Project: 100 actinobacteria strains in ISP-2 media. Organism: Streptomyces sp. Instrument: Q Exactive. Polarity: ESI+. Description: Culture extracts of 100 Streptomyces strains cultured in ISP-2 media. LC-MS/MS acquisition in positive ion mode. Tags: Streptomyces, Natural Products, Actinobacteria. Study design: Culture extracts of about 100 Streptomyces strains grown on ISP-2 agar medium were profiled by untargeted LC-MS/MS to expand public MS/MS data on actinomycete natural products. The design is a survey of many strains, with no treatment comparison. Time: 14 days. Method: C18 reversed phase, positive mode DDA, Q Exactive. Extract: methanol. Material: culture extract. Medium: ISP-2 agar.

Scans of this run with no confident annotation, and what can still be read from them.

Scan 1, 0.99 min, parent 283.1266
152.0320	999	C5H7NNaO3+
154.0840	824	C6H13NNaO2+
283.1268	805	C11H20N2NaO5+ (precursor)
265.1161	413	C11H18N2NaO4+ (loss of H2O)
170.0426	198	C5H9NNaO4+
238.1052	123	C10H17NNaO4+ (loss of CH3NO)
247.1057	100
265.0082	77
266.1004	46	C11H17NNaO5+ (loss of NH3)
123.0804	38
120.9663	37
246.9984	37
153.0159	32
153.0353	29
Interpretation: [M+Na]+ of C11H20N2O5; a weak lead is gamma-Glutamylleucine, CC(C)CC(NC(=O)CCC(N)C(=O)O)C(=O)O or something close to it. Likely class: Carboxylic acids and derivatives. Estimated probability 0.53.
Structure candidates for C11H20N2O5 [M+Na]+, most likely first: gamma-Glutamylleucine, CC(C)CC(NC(=O)CCC(N)C(=O)O)C(=O)O, p=15%; gamma-Glu-Ile, CCC(C)C(NC(=O)CCC(N)C(=O)O)C(=O)O, p=5%; none of these, p=80%

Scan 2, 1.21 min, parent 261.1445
132.1019	999	C6H14NO2+
244.1180	282	C11H18NO5+ (loss of NH3)
198.1124	244	C10H16NO3+ (loss of CH5NO2)
261.1445	217	C11H21N2O5+ (precursor)
130.0499	165	C5H8NO3+
133.1051	26
243.1339	21
142.0499	17
245.1213	15
199.1158	14
169.0859	13
Interpretation: [M+H]+ of C11H20N2O5; a weak lead is gamma-Glutamylleucine, CC(C)CC(NC(=O)CCC(N)C(=O)O)C(=O)O or something close to it. Likely class: Carboxylic acids and derivatives. Estimated probability 0.67.
Structure candidates for C11H20N2O5 [M+H]+, most likely first: gamma-Glutamylleucine, CC(C)CC(NC(=O)CCC(N)C(=O)O)C(=O)O, p=67%; gamma-Glu-Ile, CCC(C)C(NC(=O)CCC(N)C(=O)O)C(=O)O, p=9%; none of these, p=24%

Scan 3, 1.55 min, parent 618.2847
566.2204	999
583.2476	871	C23H35N8O10+ (loss of H2O + NH3)
584.2301	743
538.2256	730	C22H32N7O9+ (loss of CH8N2O2)
556.2361	481	C22H34N7O10+ (loss of CH6N2O)
548.2101	447
601.2581	435	C23H37N8O11+ (loss of NH3)
414.1254	356	C15H20N5O9+
565.2367	296	C23H33N8O9+ (loss of 2 H2O + NH3)
316.1255	296
481.2052	286	C20H29N6O8+
396.1151	249	C15H18N5O8+
509.1986	230	C21H29N6O9+
482.1861	201
Interpretation: Ion formula probably C23H40N9O11+. Estimated probability 0.67.

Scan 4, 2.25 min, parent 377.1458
377.1458	999	C17H21N4O6+ (precursor)
243.0878	575	C12H11N4O2+ (piece *n1c2nc(=O)[nH]c(=O)c-2nc2cc(C)c(C)cc21)
359.1350	59	C17H19N4O5+ (loss of H2O)
244.0918	32
117.0546	14
313.1073	7
Interpretation: Likely Riboflavin, Cc1cc2nc3c(=O)[nH]c(=O)nc-3n(CC(O)C(O)C(O)CO)c2cc1C (C17H20N4O6, [M+H]+). Likely class: Pteridines and derivatives. Estimated probability 0.90.
Structure candidates for C17H20N4O6 [M+H]+, most likely first: Riboflavin, Cc1cc2nc3c(=O)[nH]c(=O)nc-3n(CC(O)C(O)C(O)CO)c2cc1C, p=90%; none of these, p=10%

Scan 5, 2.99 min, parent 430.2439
216.1233	999	C10H18NO4+
430.2437	260	C21H36NO8+ (precursor)
123.1169	155
159.0654	74	C7H11O4+ (piece *CCOC(=O)CCC(=O)OC)
217.1266	62
176.0919	52	C7H14NO4+
242.1387	36
115.0390	33
298.2011	18
133.0497	10
Interpretation: Likely COC(=O)CCC(=O)OCCN1C(C)(C)CC(OC(=O)CCC(=O)OC)CC1(C)C (C21H35NO8, [M+H]+). Likely class: Carboxylic acids and derivatives. Estimated probability 0.77.
Structure candidates for C21H35NO8 [M+H]+, most likely first: COC(=O)CCC(=O)OCCN1C(C)(C)CC(OC(=O)CCC(=O)OC)CC1(C)C, p=77%; none of these, p=23%

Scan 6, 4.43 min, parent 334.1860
101.0598	999	C5H9O2+
113.0597	994	C6H9O2+
131.0703	939	C6H11O3+
109.0649	555	C7H9O+
123.0805	539
115.0753	524	C6H11O2+
169.0860	494	C9H13O3+
111.0805	478	C7H11O+
149.0599	353	C9H9O2+
137.0961	302	C9H13O+
111.0442	252	C6H7O2+
171.1016	215	C9H15O3+
293.1367	197
125.0596	182	C7H9O2+
Interpretation: Ion C15H28NO7+, likely [M+NH4]+ of C15H24O7; structure open. Estimated probability 0.87.

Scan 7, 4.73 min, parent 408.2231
113.0598	999	C6H9O2+
115.0754	735	C6H11O2+
101.0598	724	C5H9O2+
131.0703	596	C6H11O3+
123.0805	545
109.0648	542	C7H9O+
111.0806	499	C7H11O+
169.0860	292	C9H13O3+
111.0441	228	C6H7O2+
125.0598	228	C7H9O2+
121.1012	202
171.1017	186	C9H15O3+
109.1012	158	C8H13+
141.0910	152	C8H13O2+
Interpretation: Ion C18H34NO9+, likely [M+NH4]+ of C18H30O9; structure open. Estimated probability 0.76.

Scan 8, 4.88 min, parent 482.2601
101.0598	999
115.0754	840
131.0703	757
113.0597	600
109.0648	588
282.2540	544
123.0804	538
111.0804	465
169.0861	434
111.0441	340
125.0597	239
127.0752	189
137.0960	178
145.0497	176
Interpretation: Formula candidates: C21H40NO11+ (100% of fragment height). The first would be C21H36O11 as [M+NH4]+. Assuming C21H40NO11+: main product ions: 169.0861 C9H13O3+, 145.0497 C6H9O4+, 137.0960 C9H13O+, 131.0703 C6H11O3+, 127.0752 C7H11O2+, 125.0597 C7H9O2+, 115.0754 C6H11O2+, 113.0597 C6H9O2+, 111.0804 C7H11O+, 111.0441 C6H7O2+, 109.0648 C7H9O+, 101.0598 C5H9O2+.

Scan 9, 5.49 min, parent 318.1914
113.0598	999	C6H9O2+
123.0805	663
115.0754	420	C6H11O2+
101.0597	356	C5H9O2+
137.0962	352	C9H13O+
111.0805	322	C7H11O+
277.1052	295
109.0648	262	C7H9O+
157.0863	227	C8H13O3+
107.0855	224	C8H11+
277.1413	212
109.1012	210	C8H13+
169.0860	206	C9H13O3+
179.1068	148
Interpretation: Ion C15H28NO6+, likely [M+NH4]+ of C15H24O6; structure open. Estimated probability 0.87.

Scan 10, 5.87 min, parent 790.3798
105.0700	999	C8H9+
121.0649	302	C8H9O+
387.1805	151	C22H27O6+
267.1229	92	C14H19O5+
147.0653	79	C6H11O4+
129.0547	45	C6H9O3+
106.0733	42
281.1028	23
119.0492	22
127.0392	18
111.0442	14
388.1834	12
369.1699	11
123.0805	10
Interpretation: Ion C44H56NO12+, likely [2M+NH4]+ of C22H26O6; structure open. This ion alone may not settle the call. Estimated probability 0.74.

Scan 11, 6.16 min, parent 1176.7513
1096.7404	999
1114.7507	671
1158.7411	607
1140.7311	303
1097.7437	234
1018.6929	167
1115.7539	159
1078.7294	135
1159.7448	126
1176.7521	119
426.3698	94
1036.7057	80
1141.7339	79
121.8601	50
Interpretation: Neutral losses: H2O to 1158.7411, 2 H2O to 1140.7311.

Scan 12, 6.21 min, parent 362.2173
113.0598	999	C6H9O2+
101.0598	713	C5H9O2+
123.0805	701
111.0805	506	C7H11O+
115.0754	367	C6H11O2+
109.0648	225	C7H9O+
131.0703	220	C6H11O3+
137.0961	209	C9H13O+
169.0860	203	C9H13O3+
157.0858	194	C8H13O3+
121.1011	187
107.0854	175	C8H11+
109.1012	168	C8H13+
125.0597	156	C7H9O2+
Interpretation: Ion C17H32NO7+, likely [M+NH4]+ of C17H28O7; structure open. Estimated probability 0.75.

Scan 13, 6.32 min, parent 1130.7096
1050.6996	999	C65H96NO10+ (loss of CH4O4)
1112.7002	780	C66H98NO13+ (loss of H2O)
1068.7101	758	C65H98NO11+ (loss of CH2O3)
282.2541	552
1094.6891	385	C66H96NO12+ (loss of 2 H2O)
1051.7025	350
1113.7047	292
1130.7085	283	C66H100NO14+ (precursor)
1069.7128	276
1032.6893	166	C65H94NO9+ (loss of CH6O5)
972.6534	162	C59H90NO10+
990.6618	103	C59H92NO11+
380.3275	100
1095.6866	96
Interpretation: Ion formula probably C66H100NO14+. This ion alone may not settle the call. Estimated probability 0.71.

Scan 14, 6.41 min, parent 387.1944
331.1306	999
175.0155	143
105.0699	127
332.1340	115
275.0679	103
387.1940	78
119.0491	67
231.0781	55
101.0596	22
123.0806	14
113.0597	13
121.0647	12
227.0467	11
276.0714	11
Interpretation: Neutral losses: C4H8 to 331.1306. Low-mass fragments fit 105.0699 C8H9+.

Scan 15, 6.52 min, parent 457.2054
137.0574	999	C6H10NaO2+
123.0417	647
121.0625	290	C6H10NaO+
197.0783	223	C8H14NaO4+
164.0809	164
193.0836	146	C9H14NaO3+
267.1204	113	C12H20NaO5+
165.0521	112	C7H10NaO3+
123.0805	112
179.0677	106	C8H12NaO3+
457.2031	87	C20H34NaO10+ (precursor)
253.1048	70	C11H18NaO5+
101.0597	70	C5H9O2+
113.0598	61	C6H9O2+
Interpretation: Ion C20H34NaO10+, likely [M+Na]+ of C20H34O10; structure open. Estimated probability 0.80.

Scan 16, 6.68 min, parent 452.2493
311.2581	999	C19H35O3+
297.2426	779	C18H33O3+
113.0597	728	C6H9O2+
101.0598	442	C5H9O2+
123.0804	404
115.0755	373	C6H11O2+
111.0805	364	C7H11O+
141.0910	195	C8H13O2+
131.0703	180	C6H11O3+
109.0648	174	C7H9O+
137.0963	157	C9H13O+
107.0856	154	C8H11+
312.2614	141
169.0860	128	C9H13O3+
Interpretation: Ion formula probably C20H38NO10+. Estimated probability 0.55.

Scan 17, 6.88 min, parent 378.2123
113.0598	999	C6H9O2+
101.0598	857	C5H9O2+
115.0755	840	C6H11O2+
123.0804	740
111.0805	664	C7H11O+
141.0911	615	C8H13O2+
378.2136	379	C17H32NO8+ (precursor)
131.0705	325	C6H11O3+
109.0648	267	C7H9O+
142.0990	263
125.0597	230	C7H9O2+
155.1066	200	C9H15O2+
137.0961	195	C9H13O+
121.1012	182
Interpretation: Ion formula probably C17H32NO8+. Estimated probability 0.58.

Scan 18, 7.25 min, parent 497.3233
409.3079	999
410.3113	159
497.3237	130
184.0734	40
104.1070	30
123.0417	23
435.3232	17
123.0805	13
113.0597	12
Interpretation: Formula candidates: C26H45N2O7+ (93% of fragment height).

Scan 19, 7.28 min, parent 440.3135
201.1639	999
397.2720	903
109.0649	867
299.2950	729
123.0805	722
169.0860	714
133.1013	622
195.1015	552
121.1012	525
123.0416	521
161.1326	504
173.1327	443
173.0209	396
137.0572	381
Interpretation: Neutral losses: C2H8NO4P to 299.2950. Low-mass fragments fit 173.1327 C13H17+, 161.1326 C12H17+, 133.1013 C10H13+, 109.0649 C7H9O+. Formula candidates: C21H47NO6P+ (91% of fragment height); C28H42NO3+ (87% of fragment height).

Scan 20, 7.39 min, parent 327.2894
327.2895	999	C20H39O3+ (precursor)
109.1013	159	C8H13+
123.0804	129
123.0417	122
123.1169	111
197.0783	86
137.0571	83
111.0804	71	C7H11O+
113.0596	52	C6H9O2+
101.0597	51	C5H9O2+
121.1013	51
111.1168	47	C8H15+
135.1169	44	C10H15+
271.2625	44	C17H35O2+ (loss of C3H4O)
Interpretation: Ion formula probably C20H39O3+. Estimated probability 0.59.

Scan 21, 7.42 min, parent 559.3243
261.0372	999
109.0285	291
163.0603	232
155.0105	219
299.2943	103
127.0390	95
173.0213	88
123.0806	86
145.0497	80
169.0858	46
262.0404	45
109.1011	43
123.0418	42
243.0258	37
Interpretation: Low-mass fragments fit 127.0390 C6H7O3+, 109.0285 C6H5O2+. Formula candidates: C25H52O11P+ (97% of fragment height); C30H48NaO8+ (100% of fragment height).

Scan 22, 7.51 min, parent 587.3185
327.2895	999	C20H39O3+
155.0104	200	C3H8O5P+
328.2928	116
109.1012	25
317.0631	21
415.3052	19
123.1168	16
407.2570	15
123.0803	12
173.0212	11
261.0370	10
Interpretation: A weak lead: LPI 17:0, C26H51O12P, [M+H]+. Estimated probability 0.60.

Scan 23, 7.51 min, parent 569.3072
155.0105	999	C3H8O5P+
327.2896	970	C20H39O3+
328.2928	159
123.0804	154
123.0417	122
113.0597	97	C6H9O2+
109.1012	73	C8H13+
317.0634	70	C9H18O10P+
109.0649	60	C7H9O+
111.1167	54	C8H15+
109.0285	51	C6H5O2+
313.7059	51
101.0598	50	C5H9O2+
313.7387	50
Interpretation: A weak lead: LPI 17:0, C26H51O12P, [M+H-H2O]+. Estimated probability 0.60.

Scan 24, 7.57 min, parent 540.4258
340.3213	999	C21H42NO2+
540.4257	354	C31H58NO6+ (precursor)
123.1168	195
341.3245	138
283.2634	123	C18H35O2+
300.2901	35
366.3370	33
123.0804	20
102.0913	20
422.3990	16
123.0416	15
492.4449	14
Interpretation: Ion C31H58NO6+, likely [M+H]+ of C31H57NO6; structure open. Likely class: Fatty Acyls. Estimated probability 0.81.
Structure candidates for C31H57NO6 [M+H]+, most likely first: CCCCCCCCCCCCCCCC(=O)OCCN1C(C)(C)CC(OC(=O)CCC(=O)O)CC1(C)C (in silico), p=23%; none of these, p=77%

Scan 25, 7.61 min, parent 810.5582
133.0860	999	C6H13O3+
551.5036	628	C35H67O4+
291.2320	455	C19H31O2+
247.2058	309	C17H27O+
177.1125	187	C8H17O4+
131.0704	120	C6H11O3+
147.0806	106	C10H11O+
123.0804	104
165.0910	92	C10H13O2+
175.0965	85	C8H15O4+
149.0961	79	C10H13O+
109.1012	77	C8H13+
121.0647	76	C8H9O+
209.1174	71	C12H17O3+
Interpretation: [M+NH4]+ of C41H76O14; a weak lead is CCCCCCCCCc1ccc(OCCOCCOCCOCCOCCOCCOCCOCCOCCOCCOCCOCCOCCO)cc1 or something close to it. Likely class: Phenol ethers. Estimated probability 0.52.
Structure candidates for C41H76O14 [M+NH4]+, most likely first: CCCCCCCCCc1ccc(OCCOCCOCCOCCOCCOCCOCCOCCOCCOCCOCCOCCOCCO)cc1, p=38%; CCC(C)CCC(CC)c1ccc(OCCOCCOCCOCCOCCOCCOCCOCCOCCOCCOCCOCCOCCO)cc1, p=6%; CCCCCCC(C)(C)c1ccc(OCCOCCOCCOCCOCCOCCOCCOCCOCCOCCOCCOCCOCCO)cc1, p=5%; CCCCCC(C)(CC)c1ccc(OCCOCCOCCOCCOCCOCCOCCOCCOCCOCCOCCOCCOCCO)cc1, p=4%; none of these, p=47%

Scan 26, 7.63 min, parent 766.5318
133.0860	999	C6H13O3+
291.2320	534	C19H31O2+
247.2059	279	C17H27O+
177.1123	208	C8H17O4+
131.0704	142	C6H11O3+
165.0911	121	C10H13O2+
121.0649	105	C8H9O+
147.0806	95	C10H11O+
175.0965	93	C8H15O4+
273.2206	62	C19H29O+
292.2347	55
209.1173	51	C12H17O3+
149.0962	49	C10H13O+
123.0804	46
Interpretation: [M+NH4]+ of C39H72O13; a weak lead is CCCCCCCCCc1ccc(OCCOCCOCCOCCOCCOCCOCCOCCOCCOCCOCCOCCO)cc1 or something close to it. Likely class: Phenol ethers. Estimated probability 0.52.
Structure candidates for C39H72O13 [M+NH4]+, most likely first: CCCCCCCCCc1ccc(OCCOCCOCCOCCOCCOCCOCCOCCOCCOCCOCCOCCO)cc1, p=36%; CCC(C)CCC(CC)c1ccc(OCCOCCOCCOCCOCCOCCOCCOCCOCCOCCOCCOCCO)cc1, p=4%; CCCCCCC(C)(C)c1ccc(OCCOCCOCCOCCOCCOCCOCCOCCOCCOCCOCCOCCO)cc1, p=3%; none of these, p=57%

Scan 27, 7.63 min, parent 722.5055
133.0860	999	C6H13O3+
291.2320	549	C19H31O2+
247.2058	309	C17H27O+
177.1122	218	C8H17O4+
131.0704	147	C6H11O3+
165.0911	128	C10H13O2+
580.5386	128
121.0649	109	C8H9O+
175.0969	87	C8H15O4+
147.0806	86	C10H11O+
273.2214	86	C19H29O+
123.0805	86
581.5430	72
113.0599	67	C6H9O2+
Interpretation: [M+NH4]+ of C37H68O12; a weak lead is CCCCCCCCCc1ccc(OCCOCCOCCOCCOCCOCCOCCOCCOCCOCCOCCO)cc1 or something close to it. Estimated probability 0.53.
Structure candidates for C37H68O12 [M+NH4]+, most likely first: CCCCCCCCCc1ccc(OCCOCCOCCOCCOCCOCCOCCOCCOCCOCCOCCO)cc1, p=39%; CCCCCCC(C)(C)c1ccc(OCCOCCOCCOCCOCCOCCOCCOCCOCCOCCOCCO)cc1, p=5%; CCC(C)CCC(CC)c1ccc(OCCOCCOCCOCCOCCOCCOCCOCCOCCOCCOCCO)cc1, p=5%; CCCCCC(C)(CC)c1ccc(OCCOCCOCCOCCOCCOCCOCCOCCOCCOCCOCCO)cc1, p=4%; none of these, p=47%

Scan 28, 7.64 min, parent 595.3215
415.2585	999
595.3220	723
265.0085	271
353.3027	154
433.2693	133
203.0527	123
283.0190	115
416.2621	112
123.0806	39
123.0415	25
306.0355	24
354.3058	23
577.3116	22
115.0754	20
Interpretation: Neutral losses: C6H10O5 to 433.2693, C6H12O6 to 415.2585.

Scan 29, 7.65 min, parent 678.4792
133.0860	999	C6H13O3+
291.2320	609	C19H31O2+
247.2058	306	C17H27O+
177.1122	238	C8H17O4+
165.0911	149	C10H13O2+
131.0704	122	C6H11O3+
121.0649	117	C8H9O+
147.0805	113	C10H11O+
209.1174	76	C12H17O3+
175.0967	70	C8H15O4+
273.2216	69	C19H29O+
335.2585	59	C21H35O3+
191.1068	55	C12H15O2+
292.2354	54
Interpretation: [M+NH4]+ of C35H64O11; a weak lead is CCCCCCCCCc1ccc(OCCOCCOCCOCCOCCOCCOCCOCCOCCOCCO)cc1 or something close to it. Estimated probability 0.52.
Structure candidates for C35H64O11 [M+NH4]+, most likely first: CCCCCCCCCc1ccc(OCCOCCOCCOCCOCCOCCOCCOCCOCCOCCO)cc1, p=20%; CCCCCC(C)(CC)c1ccc(OCCOCCOCCOCCOCCOCCOCCOCCOCCOCCO)cc1, p=3%; none of these, p=77%
